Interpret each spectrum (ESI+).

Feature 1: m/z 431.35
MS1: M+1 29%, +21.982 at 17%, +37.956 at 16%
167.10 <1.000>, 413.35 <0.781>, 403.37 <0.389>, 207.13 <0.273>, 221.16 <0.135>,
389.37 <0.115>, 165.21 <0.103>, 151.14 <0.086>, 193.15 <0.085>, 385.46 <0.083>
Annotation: Tentative composition C28H47O3+. This spectrum alone may not be enough to confirm it. Observed at 1150 s. Collision energy 35.

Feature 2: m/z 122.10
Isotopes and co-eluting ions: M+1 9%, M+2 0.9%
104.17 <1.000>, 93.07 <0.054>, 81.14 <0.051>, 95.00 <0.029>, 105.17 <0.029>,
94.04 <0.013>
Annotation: Tentative composition C8H12N+. This spectrum alone may not be enough to confirm it. Observed at 1154 s. Collision energy 35.

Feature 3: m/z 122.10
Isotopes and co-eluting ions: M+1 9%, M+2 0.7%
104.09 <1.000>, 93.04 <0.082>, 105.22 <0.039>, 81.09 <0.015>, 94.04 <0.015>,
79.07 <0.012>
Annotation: Tentative composition C8H12N+. This spectrum alone may not be enough to confirm it. Observed at 1158 s. Collision energy 35.
